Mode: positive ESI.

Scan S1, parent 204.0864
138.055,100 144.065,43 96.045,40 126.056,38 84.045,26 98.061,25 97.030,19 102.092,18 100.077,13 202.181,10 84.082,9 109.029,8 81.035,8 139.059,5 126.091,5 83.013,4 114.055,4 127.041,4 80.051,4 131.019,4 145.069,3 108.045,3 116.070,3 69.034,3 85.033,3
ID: Ion C8H14NO5+, likely [M+H]+ of C8H13NO5; structure open. A better scan would help confirm this. It comes off at 0.3 min.
Chance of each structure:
0.11 N-acetylglucosamine, CC(=O)NC1C(O)OC(CO)C(O)C1O as [M+H-H2O]+
0.06 CC1=NC2C(O1)OC(CO)C(O)C2O as [M+H]+
0.03 N-Acetyl-D-Mannosamine, CC(=O)NC(C=O)C(O)C(O)C(O)CO as [M+H-H2O]+
0.80 none of these
Peak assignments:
83.013 C4H3O2+ (C4H11NO3 lost)
84.045 C4H6NO+ (C4H8O4 lost)
96.045 C5H6NO+ (C3H8O4 lost)
114.055 C5H8NO2+ (C3H6O3 lost)
126.091 C7H12NO+ (CH2O4 lost)
138.055 C7H8NO2+ (CH6O3 lost)
144.065 C6H10NO3+ (C2H4O2 lost)

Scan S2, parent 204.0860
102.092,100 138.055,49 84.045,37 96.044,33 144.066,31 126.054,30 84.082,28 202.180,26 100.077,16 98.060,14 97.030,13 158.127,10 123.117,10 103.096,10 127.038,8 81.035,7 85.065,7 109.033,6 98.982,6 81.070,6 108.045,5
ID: Ion C8H14NO5+, likely [M+H]+ of C8H13NO5; structure open. It comes off at 0.3 min.
Chance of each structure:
0.13 N-acetylglucosamine, CC(=O)NC1C(O)OC(CO)C(O)C1O as [M+H-H2O]+
0.06 CC1=NC2C(O1)OC(CO)C(O)C2O as [M+H]+
0.03 N-Acetyl-D-Mannosamine, CC(=O)NC(C=O)C(O)C(O)C(O)CO as [M+H-H2O]+
0.78 none of these
Peak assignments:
81.070 C6H9+ (C2H5NO5 lost)
85.065 C5H9O+ (C3H5NO4 lost)
96.044 C5H6NO+ (C3H8O4 lost)
98.060 C5H8NO+ (C3H6O4 lost)
102.092 C5H12NO+ (C3H2O4 lost)
126.054 C6H8NO2+ (C2H6O3 lost)
127.038 C6H7O3+ (C2H7NO2 lost)
138.055 C7H8NO2+ (CH6O3 lost)
144.066 C6H10NO3+ (C2H4O2 lost)

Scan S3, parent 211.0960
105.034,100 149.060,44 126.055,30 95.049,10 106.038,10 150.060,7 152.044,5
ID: The ion is C11H15O4+. A better scan would help confirm this. It comes off at 0.4 min.

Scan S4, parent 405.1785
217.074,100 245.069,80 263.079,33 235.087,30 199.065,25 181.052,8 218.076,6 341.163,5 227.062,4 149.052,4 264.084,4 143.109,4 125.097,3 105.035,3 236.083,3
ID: Tentative formulas, best first: C16H29N4O6S+ (score 0.08, explains 87%). It comes off at 1.0 min.

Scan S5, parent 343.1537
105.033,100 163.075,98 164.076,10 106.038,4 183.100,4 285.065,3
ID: [M+H]+ of C20H22O5; best candidate, uncertain: Di(propylene glycol) dibenzoate, CC(COCC(C)OC(=O)c1ccccc1)OC(=O)c1ccccc1. Class: Benzene and substituted derivatives. It comes off at 1.2 min.
Chance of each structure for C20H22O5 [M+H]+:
0.61 Di(propylene glycol) dibenzoate, CC(COCC(C)OC(=O)c1ccccc1)OC(=O)c1ccccc1
0.11 2-(2-benzoyloxypropoxy)propyl benzoate, CC(COC(=O)c1ccccc1)OCC(C)OC(=O)c1ccccc1
0.10 3-(3-benzoyloxypropoxy)propyl benzoate, O=C(OCCCOCCCOC(=O)c1ccccc1)c1ccccc1
0.09 2-(1-benzoyloxypropan-2-yloxy)propyl benzoate, CC(COC(=O)c1ccccc1)OC(C)COC(=O)c1ccccc1
0.09 none of these
Peak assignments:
105.033 C7H5O+
163.075 C10H11O2+ (C10H12O3 lost)

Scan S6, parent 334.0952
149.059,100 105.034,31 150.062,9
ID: Not annotated. It comes off at 2.0 min.

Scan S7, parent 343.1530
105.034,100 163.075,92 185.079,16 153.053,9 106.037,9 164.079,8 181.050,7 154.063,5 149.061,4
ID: [M+H]+ of C20H22O5; best candidate, uncertain: Di(propylene glycol) dibenzoate, CC(COCC(C)OC(=O)c1ccccc1)OC(=O)c1ccccc1. It comes off at 2.3 min.
Chance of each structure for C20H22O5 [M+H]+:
0.59 Di(propylene glycol) dibenzoate, CC(COCC(C)OC(=O)c1ccccc1)OC(=O)c1ccccc1
0.11 2-(2-benzoyloxypropoxy)propyl benzoate, CC(COC(=O)c1ccccc1)OCC(C)OC(=O)c1ccccc1
0.10 3-(3-benzoyloxypropoxy)propyl benzoate, O=C(OCCCOCCCOC(=O)c1ccccc1)c1ccccc1
0.09 2-(1-benzoyloxypropan-2-yloxy)propyl benzoate, CC(COC(=O)c1ccccc1)OC(C)COC(=O)c1ccccc1
0.11 none of these
Peak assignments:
105.034 C7H5O+
163.075 C10H11O2+ (C10H12O3 lost)
181.050 C9H9O4+ (C11H14O lost)
185.079 C9H13O4+ (C11H10O lost)

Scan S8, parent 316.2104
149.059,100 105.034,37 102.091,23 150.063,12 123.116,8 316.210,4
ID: Ion C16H30NO5+, likely [M+H]+ of C16H29NO5; structure open. A better scan would help confirm this. It comes off at 2.4 min.
Chance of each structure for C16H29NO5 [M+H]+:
0.09 COC(=O)CCC(=O)OCCN1C(C)(C)CC(O)CC1(C)C
0.03 CC1(C)CC(OC(=O)CCCC(=O)O)CC(C)(C)N1CCO (in silico)
0.88 none of these
Peak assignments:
102.091 C5H12NO+
105.034 C7H5O+
123.116 C9H15+ (C7H15NO5 lost)
149.059 C9H9O2+ (C7H21NO3 lost)
316.210 precursor

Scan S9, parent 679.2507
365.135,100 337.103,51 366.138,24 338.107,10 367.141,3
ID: Tentative formulas, best first: C26H44N2NaO17+ (score 0.08, explains 100%). It comes off at 2.4 min.

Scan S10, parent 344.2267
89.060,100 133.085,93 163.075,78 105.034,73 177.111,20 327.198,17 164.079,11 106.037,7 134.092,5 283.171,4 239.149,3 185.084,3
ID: Likely heptaethylene glycol, OCCOCCOCCOCCOCCOCCOCCO (C14H30O8, [M+NH4]+). It comes off at 2.6 min.
Chance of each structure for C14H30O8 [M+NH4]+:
0.89 heptaethylene glycol, OCCOCCOCCOCCOCCOCCOCCO
0.11 none of these
Peak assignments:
89.060 C4H9O2+ from *CCOCCO
105.034 C7H5O+
133.085 C6H13O3+ from *CCOCCOCCO
163.075 C10H11O2+ (C4H23NO6 lost)
177.111 C8H17O4+ from *CCOCCOCCOCCO

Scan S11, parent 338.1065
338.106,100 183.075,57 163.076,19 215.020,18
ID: Best ion formula, uncertain: C18H18NaO5+. What was isolated is the M+1 isotope of that ion. It comes off at 2.6 min.

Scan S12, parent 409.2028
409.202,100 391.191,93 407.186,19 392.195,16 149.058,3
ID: Mass differences fit H2O to 391.191. Tentative formulas, best first: C23H26FN4O2+ (score 0.59, explains 81%). If right, neutral C23H25FN4O2, [M+H]+. It comes off at 2.7 min.

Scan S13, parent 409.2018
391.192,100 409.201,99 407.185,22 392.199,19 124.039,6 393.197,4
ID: Mass differences fit H2O to 391.192. Tentative formulas, best first: C23H26FN4O2+ (score 0.73, explains 91%); C25H30ClN2O+ (score 0.19, explains 91%). If right, neutral C23H25FN4O2, [M+H]+. If C23H26FN4O2+: fragment formulas: 391.192 C23H24FN4O+, 124.039 C6H6NO2+. It comes off at 2.7 min.

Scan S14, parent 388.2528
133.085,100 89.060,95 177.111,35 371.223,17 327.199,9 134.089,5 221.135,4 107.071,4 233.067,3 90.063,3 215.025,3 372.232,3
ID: Likely Octaethylene glycol, OCCOCCOCCOCCOCCOCCOCCOCCO (C16H34O9, [M+NH4]+). It comes off at 2.8 min.
Chance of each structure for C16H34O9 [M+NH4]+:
0.89 Octaethylene glycol, OCCOCCOCCOCCOCCOCCOCCOCCO
0.11 none of these
Peak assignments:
89.060 C4H9O2+ from *CCOCCO
133.085 C6H13O3+ from *CCOCCOCCO
177.111 C8H17O4+ from *CCOCCOCCOCCO
327.199 C14H31O8+ from *OCCOCCOCCOCCOCCOCCOCCO

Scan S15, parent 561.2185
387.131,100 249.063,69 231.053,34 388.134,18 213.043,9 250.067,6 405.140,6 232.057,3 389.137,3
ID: Tentative formulas, best first: C29H34N2NaO8+ (score 0.15, explains 100%). It comes off at 3.0 min.

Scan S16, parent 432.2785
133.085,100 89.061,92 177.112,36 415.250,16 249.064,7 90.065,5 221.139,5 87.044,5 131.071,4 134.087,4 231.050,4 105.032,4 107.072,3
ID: [M+NH4]+ of C18H38O10; best candidate, uncertain: Nonaethylene glycol, OCCOCCOCCOCCOCCOCCOCCOCCOCCO. Another ion of the same compound would help confirm this. It comes off at 3.0 min.
Peak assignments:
87.044 C4H7O2+
131.071 C6H11O3+
133.085 C6H13O3+
177.112 C8H17O4+
221.139 C10H21O5+

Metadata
Source: Homo sapiens
Instrument: maXis
Preparation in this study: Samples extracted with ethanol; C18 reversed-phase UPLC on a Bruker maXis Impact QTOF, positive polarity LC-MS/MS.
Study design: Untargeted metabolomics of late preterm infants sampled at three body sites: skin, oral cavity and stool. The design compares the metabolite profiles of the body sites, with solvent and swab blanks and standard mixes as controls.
Run details: material: feces; method: C18 RP-UPLC maXis Impact positive mode; clinical group: healthy late preterm infant
